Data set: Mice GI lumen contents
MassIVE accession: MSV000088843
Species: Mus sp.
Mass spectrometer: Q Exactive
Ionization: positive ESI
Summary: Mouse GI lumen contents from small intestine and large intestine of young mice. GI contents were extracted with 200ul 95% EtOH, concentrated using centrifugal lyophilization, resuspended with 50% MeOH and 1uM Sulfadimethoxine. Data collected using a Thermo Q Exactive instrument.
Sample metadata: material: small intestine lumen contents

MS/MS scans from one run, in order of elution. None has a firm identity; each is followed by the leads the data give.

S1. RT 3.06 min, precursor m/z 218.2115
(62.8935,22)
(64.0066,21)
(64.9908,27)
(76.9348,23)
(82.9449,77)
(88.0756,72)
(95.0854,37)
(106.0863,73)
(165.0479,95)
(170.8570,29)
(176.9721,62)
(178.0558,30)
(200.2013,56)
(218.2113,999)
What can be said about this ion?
Composition C12H28NO2+; not identified further.

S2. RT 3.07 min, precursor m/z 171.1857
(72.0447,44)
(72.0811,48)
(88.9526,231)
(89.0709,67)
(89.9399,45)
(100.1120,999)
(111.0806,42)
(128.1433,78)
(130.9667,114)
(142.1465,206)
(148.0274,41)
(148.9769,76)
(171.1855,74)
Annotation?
C10H23N2+; most likely C10H22N2 as [M+H]+. No structure assigned. (p = 0.88).
Ranked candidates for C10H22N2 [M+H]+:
- N,N,N',N'-tetraethylethene-1,2-diamine, CCN(C=CN(CC)CC)CC 17%
- something else 83%
Peaks:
- 171.1855 C10H23N2+ (precursor)
- 128.1433 C8H18N+ (C2H5N lost)
- 100.1120 C6H14N+ (C4H9N lost)
- 72.0811 C4H10N+ (C6H13N lost)

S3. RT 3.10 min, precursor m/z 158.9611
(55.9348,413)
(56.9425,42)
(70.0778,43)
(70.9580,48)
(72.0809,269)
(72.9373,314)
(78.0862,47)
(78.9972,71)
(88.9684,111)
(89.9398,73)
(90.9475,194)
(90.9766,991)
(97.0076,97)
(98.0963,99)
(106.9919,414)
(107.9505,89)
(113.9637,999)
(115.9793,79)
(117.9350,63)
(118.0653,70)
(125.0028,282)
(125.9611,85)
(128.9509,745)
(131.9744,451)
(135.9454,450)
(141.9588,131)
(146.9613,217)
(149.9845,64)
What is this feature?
Likely inorganic or metal-containing ion. (p = 0.80)

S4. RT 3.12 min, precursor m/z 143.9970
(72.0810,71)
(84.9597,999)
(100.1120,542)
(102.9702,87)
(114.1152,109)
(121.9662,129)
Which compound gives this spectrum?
Likely inorganic or metal-containing ion. This scan alone may not settle the call. (p = 0.78)

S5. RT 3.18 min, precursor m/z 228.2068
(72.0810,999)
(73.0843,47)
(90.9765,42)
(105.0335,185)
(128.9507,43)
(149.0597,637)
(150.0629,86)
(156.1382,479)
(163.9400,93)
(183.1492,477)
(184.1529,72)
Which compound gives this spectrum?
Tentative composition C12H26N3O+. The call may need more than this one scan. (p = 0.77).
Peaks:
- 183.1492 C10H19N2O+ (C2H7N lost)
- 156.1382 C9H18NO+ (C3H8N2 lost)
- 105.0335 C7H5O+ (C5H21N3 lost)
- 72.0810 C4H10N+ (C8H16N2O lost)

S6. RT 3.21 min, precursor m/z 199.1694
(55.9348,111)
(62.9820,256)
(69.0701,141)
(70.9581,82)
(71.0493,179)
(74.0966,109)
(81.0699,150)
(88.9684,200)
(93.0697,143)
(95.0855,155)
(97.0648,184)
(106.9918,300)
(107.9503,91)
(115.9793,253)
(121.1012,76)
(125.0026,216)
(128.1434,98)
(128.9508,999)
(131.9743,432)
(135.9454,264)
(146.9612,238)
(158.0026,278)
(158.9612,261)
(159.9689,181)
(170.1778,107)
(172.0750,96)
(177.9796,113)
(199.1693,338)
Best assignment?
C12H23O2+; most likely C12H22O2 as [M+H]+. No structure assigned. Some main peaks are unassigned, so the spectrum may be mixed.

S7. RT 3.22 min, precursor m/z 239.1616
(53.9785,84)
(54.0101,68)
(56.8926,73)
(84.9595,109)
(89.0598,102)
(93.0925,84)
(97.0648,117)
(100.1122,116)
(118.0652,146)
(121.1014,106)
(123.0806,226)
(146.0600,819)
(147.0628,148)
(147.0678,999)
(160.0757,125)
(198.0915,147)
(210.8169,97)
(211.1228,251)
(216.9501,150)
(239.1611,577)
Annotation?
By mass alone: 100.1122 C6H14N+, 89.0598 C4H9O2+. Formula: undetermined. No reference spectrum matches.

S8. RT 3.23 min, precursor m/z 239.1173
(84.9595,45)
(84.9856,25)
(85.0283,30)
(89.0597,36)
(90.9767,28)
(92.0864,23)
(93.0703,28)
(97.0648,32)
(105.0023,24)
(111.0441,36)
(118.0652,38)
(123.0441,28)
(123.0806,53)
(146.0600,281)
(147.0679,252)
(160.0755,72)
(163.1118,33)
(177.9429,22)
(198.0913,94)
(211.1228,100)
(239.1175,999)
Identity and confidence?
Composition C15H15N2O+; not identified further. This scan alone may not settle the call. (p = 0.94).
Peaks:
- 239.1175 C15H15N2O+ (precursor)
- 211.1228 C14H15N2+ (CO lost)
- 198.0913 C13H12NO+ (C2H3N lost)
- 160.0755 C10H10NO+ (C5H5N lost)
- 147.0679 C9H9NO+•
- 146.0600 C9H8NO+ (C6H7N lost)
- 123.0806 C8H11O+ (C7H4N2 lost)
- 118.0652 C8H8N+ (C7H7NO lost)
- 97.0648 C6H9O+ (C9H6N2 lost)
- 93.0703 C7H9+ (C8H6N2O lost)

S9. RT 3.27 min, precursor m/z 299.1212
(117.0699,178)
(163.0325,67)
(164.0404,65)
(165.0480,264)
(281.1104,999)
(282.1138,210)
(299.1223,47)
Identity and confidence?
[M+H]+ of C17H18N2OS; best candidate, uncertain: Cc1ccc2nc(SCC(C)(O)c3ccccc3)[nH]c2c1. (p = 0.61).
Ranked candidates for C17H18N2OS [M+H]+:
- Cc1ccc2nc(SCC(C)(O)c3ccccc3)[nH]c2c1 61%
- something else 39%
Peaks:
- 299.1223 C17H19N2OS+ (precursor)
- 281.1104 C17H17N2S+ (H2O lost)
- 165.0480 C8H9N2S+ (C9H10O lost)
- 163.0325 C8H7N2S+ (C9H12O lost)
- 117.0699 C9H9+ (C8H10N2OS lost)

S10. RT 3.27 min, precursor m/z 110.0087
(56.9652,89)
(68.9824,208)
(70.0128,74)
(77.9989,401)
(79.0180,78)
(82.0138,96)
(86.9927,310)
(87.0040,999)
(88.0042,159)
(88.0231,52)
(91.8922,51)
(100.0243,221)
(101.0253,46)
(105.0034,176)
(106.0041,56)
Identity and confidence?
Reads as magnesium adduct ion (MgC3H4NO2+). (p = 0.96)

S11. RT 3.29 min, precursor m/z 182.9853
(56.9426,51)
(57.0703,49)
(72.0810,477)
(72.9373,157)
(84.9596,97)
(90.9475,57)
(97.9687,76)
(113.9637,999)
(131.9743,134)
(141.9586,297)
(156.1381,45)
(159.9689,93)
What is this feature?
Reads as iron adduct ion (FeC5H7N2O2+). (p = 0.82)

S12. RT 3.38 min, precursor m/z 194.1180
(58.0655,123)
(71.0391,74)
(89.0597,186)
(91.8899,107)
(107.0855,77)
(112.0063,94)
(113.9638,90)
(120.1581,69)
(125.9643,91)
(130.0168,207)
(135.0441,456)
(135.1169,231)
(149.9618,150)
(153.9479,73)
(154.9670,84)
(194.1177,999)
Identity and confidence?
Composition C11H16NO2+; not identified further. This scan alone may not settle the call. (p = 0.97).
Ranked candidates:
- (3-carboxyphenyl)methyl-trimethylazanium, C[N+](C)(C)Cc1cccc(C(=O)O)c1 as [M]+ 20%
- (4-carboxyphenyl)methyl-trimethylazanium, C[N+](C)(C)Cc1ccc(C(=O)O)cc1 as [M]+ 15%
- 1,3-Benzodioxolylbutanamine, CCC(N)Cc1ccc2c(c1)OCO2 as [M+H]+ 10%
- something else 55%
Peaks:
- 194.1177 C11H16NO2+ (precursor)
- 135.1169 C10H15+ (CHNO2 lost)
- 135.0441 C8H7O2+ (C3H9N lost)
- 107.0855 C8H11+ (C3H5NO2 lost)
- 58.0655 C3H8N+ (C8H8O2 lost)

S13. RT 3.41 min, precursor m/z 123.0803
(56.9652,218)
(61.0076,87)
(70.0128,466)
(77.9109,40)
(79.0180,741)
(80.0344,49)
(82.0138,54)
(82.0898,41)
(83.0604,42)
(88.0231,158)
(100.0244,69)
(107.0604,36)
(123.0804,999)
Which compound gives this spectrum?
C8H11O+; most likely C8H10O as [M+H]+. No structure assigned.

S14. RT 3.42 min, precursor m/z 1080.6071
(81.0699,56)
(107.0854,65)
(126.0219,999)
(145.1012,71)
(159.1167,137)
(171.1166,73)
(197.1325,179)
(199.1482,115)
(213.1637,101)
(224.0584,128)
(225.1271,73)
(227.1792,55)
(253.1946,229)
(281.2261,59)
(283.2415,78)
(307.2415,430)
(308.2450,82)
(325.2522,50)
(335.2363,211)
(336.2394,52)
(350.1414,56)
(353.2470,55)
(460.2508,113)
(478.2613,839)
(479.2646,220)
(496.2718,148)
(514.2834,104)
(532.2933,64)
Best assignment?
Tentative composition C52H94N3O16S2+. Another ion of the same compound would help confirm this. (p = 0.68).
Peaks:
- 325.2522 C23H33O+
- 283.2415 C21H31+
- 281.2261 C21H29+
- 253.1946 C19H25+
- 227.1792 C17H23+
- 224.0584 C7H14NO5S+
- 213.1637 C16H21+
- 199.1482 C15H19+
- 197.1325 C15H17+
- 171.1166 C13H15+
- 159.1167 C12H15+
- 145.1012 C11H13+
- 126.0219 C2H8NO3S+
- 107.0854 C8H11+
- 81.0699 C6H9+

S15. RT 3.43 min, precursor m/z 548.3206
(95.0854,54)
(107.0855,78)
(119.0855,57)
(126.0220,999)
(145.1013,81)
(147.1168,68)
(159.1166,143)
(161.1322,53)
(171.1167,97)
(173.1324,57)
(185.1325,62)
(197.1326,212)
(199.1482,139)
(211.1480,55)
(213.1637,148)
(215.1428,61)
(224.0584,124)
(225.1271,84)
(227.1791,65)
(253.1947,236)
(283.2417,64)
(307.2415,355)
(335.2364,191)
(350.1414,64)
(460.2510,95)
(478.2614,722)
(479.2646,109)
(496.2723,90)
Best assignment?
By mass alone: 173.1324 C13H17+, 171.1167 C13H15+, 161.1322 C12H17+, 159.1166 C12H15+, 147.1168 C11H15+, 145.1013 C11H13+, 119.0855 C9H11+, 107.0855 C8H11+, 95.0854 C7H11+. Formula: undetermined. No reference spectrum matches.

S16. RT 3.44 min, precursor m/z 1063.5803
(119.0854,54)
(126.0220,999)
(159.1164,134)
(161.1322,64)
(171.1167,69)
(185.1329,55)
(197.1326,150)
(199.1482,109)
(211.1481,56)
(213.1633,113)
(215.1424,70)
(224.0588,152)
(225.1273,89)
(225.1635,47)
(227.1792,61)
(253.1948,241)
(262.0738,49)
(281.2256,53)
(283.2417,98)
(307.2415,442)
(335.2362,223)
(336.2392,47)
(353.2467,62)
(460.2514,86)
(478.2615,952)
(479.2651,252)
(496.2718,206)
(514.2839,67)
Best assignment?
Tentative composition C52H91N2O16S2+. (p = 0.80).
Ranked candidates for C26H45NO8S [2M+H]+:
- CC(CC(O)C(=O)NCCS(=O)(=O)O)C1CCC2C3C(O)CC4CC(O)CCC4(C)C3CC(O)C12C 30%
- CC(CC(O)C(=O)NCCS(=O)(=O)O)C1CC(O)C2C3C(O)CC4CC(O)CCC4(C)C3CCC12C 5%
- something else 65%
Peaks:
- 478.2615 C26H40NO5S+
- 460.2514 C26H38NO4S+
- 283.2417 C21H31+
- 281.2256 C21H29+
- 262.0738 C10H16NO5S+
- 253.1948 C19H25+
- 227.1792 C17H23+
- 225.1635 C17H21+
- 224.0588 C7H14NO5S+
- 215.1424 C15H19O+
- 213.1633 C16H21+
- 211.1481 C16H19+
- 199.1482 C15H19+
- 197.1326 C15H17+
- 185.1329 C14H17+
- 171.1167 C13H15+
- 161.1322 C12H17+
- 159.1164 C12H15+
- 126.0220 C2H8NO3S+
- 119.0854 C9H11+

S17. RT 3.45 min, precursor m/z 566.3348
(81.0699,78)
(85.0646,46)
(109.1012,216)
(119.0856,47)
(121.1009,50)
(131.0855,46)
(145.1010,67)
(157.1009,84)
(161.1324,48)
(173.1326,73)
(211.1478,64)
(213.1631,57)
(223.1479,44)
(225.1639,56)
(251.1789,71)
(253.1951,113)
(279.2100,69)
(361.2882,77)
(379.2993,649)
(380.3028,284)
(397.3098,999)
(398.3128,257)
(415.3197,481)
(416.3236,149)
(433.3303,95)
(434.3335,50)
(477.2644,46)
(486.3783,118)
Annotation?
Tentative composition C27H52NO9S+.

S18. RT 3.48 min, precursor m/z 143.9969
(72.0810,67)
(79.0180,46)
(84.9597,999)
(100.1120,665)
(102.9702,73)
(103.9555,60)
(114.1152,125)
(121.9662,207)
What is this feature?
Likely inorganic or metal-containing ion. This scan alone may not settle the call. (p = 0.78)

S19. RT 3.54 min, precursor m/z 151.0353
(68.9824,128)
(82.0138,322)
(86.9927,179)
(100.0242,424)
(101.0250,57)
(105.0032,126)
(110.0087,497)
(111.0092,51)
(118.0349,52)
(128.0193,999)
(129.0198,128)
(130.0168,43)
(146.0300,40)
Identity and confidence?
Reads as magnesium adduct ion (MgC5H7N2O2+). (p = 0.79)
